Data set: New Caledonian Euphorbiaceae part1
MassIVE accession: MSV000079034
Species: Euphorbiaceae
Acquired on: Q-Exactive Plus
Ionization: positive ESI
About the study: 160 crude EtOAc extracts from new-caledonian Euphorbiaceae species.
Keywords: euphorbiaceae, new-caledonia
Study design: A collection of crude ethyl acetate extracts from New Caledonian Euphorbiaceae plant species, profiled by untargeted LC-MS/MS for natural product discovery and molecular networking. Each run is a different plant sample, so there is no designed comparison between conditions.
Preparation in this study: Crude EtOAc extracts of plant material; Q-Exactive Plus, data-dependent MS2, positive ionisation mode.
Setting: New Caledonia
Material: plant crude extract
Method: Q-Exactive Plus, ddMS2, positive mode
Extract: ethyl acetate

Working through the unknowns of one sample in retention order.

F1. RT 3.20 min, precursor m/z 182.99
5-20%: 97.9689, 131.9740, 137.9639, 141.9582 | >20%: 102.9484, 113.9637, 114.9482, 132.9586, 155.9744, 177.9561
Likely inorganic or metal-containing ion.

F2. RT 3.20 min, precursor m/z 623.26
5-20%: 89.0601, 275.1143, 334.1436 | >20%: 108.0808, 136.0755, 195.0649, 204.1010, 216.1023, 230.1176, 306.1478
Fragments with one fitting formula: 136.0755 C8H10NO+, 108.0808 C7H10N+, 89.0601 C4H9O2+. No confident formula. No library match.

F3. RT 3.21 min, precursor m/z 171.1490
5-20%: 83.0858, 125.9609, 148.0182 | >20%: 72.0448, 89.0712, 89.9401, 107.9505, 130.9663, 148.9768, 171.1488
Fragments with one fitting formula: 89.0712 C3H9N2O+, 83.0858 C6H11+, 72.0448 C3H6NO+. No confident formula. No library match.

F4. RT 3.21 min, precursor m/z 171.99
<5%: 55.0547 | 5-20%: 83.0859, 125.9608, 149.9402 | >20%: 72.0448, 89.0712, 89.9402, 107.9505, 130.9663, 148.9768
Likely inorganic or metal-containing ion.

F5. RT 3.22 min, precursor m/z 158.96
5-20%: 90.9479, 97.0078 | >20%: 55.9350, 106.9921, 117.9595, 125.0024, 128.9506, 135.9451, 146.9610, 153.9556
Likely inorganic or metal-containing ion.

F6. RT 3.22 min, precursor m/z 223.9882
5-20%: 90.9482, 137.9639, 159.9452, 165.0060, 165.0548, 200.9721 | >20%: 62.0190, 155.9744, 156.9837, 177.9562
Likely inorganic or metal-containing ion.

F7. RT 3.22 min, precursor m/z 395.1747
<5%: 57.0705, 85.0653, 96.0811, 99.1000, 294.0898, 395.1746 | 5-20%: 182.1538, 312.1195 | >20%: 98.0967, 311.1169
Fragments with one fitting formula: 98.0967 C6H12N+. No confident formula. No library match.

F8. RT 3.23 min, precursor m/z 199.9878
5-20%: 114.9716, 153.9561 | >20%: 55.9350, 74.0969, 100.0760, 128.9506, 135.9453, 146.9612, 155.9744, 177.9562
Probably not a sample metabolite as such: iron adduct ion, FeC5H8N2O3+.
